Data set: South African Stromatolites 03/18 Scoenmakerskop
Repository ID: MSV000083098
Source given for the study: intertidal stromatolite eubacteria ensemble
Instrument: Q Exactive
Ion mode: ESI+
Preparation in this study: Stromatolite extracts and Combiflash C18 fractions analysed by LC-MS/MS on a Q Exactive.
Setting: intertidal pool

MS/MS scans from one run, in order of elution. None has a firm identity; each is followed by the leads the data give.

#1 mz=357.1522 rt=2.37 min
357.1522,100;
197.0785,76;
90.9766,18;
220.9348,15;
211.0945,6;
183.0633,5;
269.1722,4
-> Ion formula probably C15H26NaO8+. This ion alone may not settle the call. (p = 0.81).
Peaks:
- 183.0633 = C7H12NaO4+
- 197.0785 = C8H14NaO4+
- 211.0945 = C9H16NaO4+
- 269.1722 = C13H26NaO4+
- 357.1522 = C15H26NaO8+ (precursor)

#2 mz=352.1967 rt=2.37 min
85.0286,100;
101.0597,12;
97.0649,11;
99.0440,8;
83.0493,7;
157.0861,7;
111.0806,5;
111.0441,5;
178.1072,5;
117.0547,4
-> Ion formula probably C15H30NO8+. (p = 0.83).
Peaks:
- 83.0493 = C5H7O+
- 85.0286 = C4H5O2+
- 97.0649 = C6H9O+
- 99.0440 = C5H7O2+
- 101.0597 = C5H9O2+
- 111.0441 = C6H7O2+
- 111.0806 = C7H11O+
- 117.0547 = C5H9O3+
- 157.0861 = C8H13O3+
- 178.1072 = C7H16NO4+

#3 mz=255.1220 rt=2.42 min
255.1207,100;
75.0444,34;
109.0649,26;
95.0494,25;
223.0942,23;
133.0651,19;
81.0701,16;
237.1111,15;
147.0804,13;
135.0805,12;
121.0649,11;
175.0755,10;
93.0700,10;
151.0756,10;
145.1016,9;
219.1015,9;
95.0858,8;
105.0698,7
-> Mass differences fit H2O to 237.1111, 2 H2O to 219.1015, C6H10O4 to 109.0649, C6H10O5 to 93.0700. Formula candidates: C13H19O5+ 0.87. Assuming C13H19O5+: main product ions: 219.1015 C13H15O3+, 175.0755 C11H11O2+, 151.0756 C9H11O2+, 147.0804 C10H11O+, 145.1016 C11H13+, 135.0805 C9H11O+, 133.0651 C9H9O+, 121.0649 C8H9O+, 109.0649 C7H9O+, 105.0698 C8H9+, 95.0858 C7H11+, 95.0494 C6H7O+, 93.0700 C7H9+, 81.0701 C6H9+, 75.0444 C3H7O2+.

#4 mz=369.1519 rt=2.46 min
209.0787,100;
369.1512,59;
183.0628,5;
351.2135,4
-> Ion formula probably C16H26NaO8+. (p = 0.89).
Peaks:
- 183.0628 = C7H12NaO4+
- 209.0787 = C9H14NaO4+
- 369.1512 = C16H26NaO8+ (precursor)

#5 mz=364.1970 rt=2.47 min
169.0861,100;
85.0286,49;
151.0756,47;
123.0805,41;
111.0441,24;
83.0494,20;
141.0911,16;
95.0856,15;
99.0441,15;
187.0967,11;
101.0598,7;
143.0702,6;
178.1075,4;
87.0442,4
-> Ion formula probably C16H30NO8+. (p = 0.88).
Peaks:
- 83.0494 = C5H7O+
- 85.0286 = C4H5O2+
- 87.0442 = C4H7O2+
- 95.0856 = C7H11+
- 99.0441 = C5H7O2+
- 101.0598 = C5H9O2+
- 111.0441 = C6H7O2+
- 123.0805 = C8H11O+
- 141.0911 = C8H13O2+
- 143.0702 = C7H11O3+
- 151.0756 = C9H11O2+
- 169.0861 = C9H13O3+
- 178.1075 = C7H16NO4+
- 187.0967 = C9H15O4+

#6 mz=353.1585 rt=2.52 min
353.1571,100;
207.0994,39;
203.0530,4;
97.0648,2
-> C16H26NaO7+; most likely C16H26O7 as [M+Na]+. No structure assigned. This ion alone may not settle the call. (p = 0.79).
Peaks:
- 97.0648 = C6H9O+
- 203.0530 = C6H12NaO6+
- 207.0994 = C10H16NaO3+
- 353.1571 = C16H26NaO7+ (precursor)

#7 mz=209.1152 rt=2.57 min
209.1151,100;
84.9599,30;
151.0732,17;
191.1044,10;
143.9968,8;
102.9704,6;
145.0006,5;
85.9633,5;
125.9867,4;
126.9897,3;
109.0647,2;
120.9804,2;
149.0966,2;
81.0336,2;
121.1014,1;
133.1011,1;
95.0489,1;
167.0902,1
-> Ion formula probably C10H18NaO3+.

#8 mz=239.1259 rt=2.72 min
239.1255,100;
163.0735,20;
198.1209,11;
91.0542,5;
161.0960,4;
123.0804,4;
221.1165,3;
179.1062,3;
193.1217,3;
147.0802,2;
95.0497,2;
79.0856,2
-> Ion formula probably C11H20NaO4+. (p = 0.84).
Peaks:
- 91.0542 = C7H7+
- 95.0497 = C6H7O+
- 123.0804 = C8H11O+
- 147.0802 = C10H11O+
- 161.0960 = C11H13O+
- 163.0735 = C8H12NaO2+
- 179.1062 = C11H15O2+
- 239.1255 = C11H20NaO4+ (precursor)
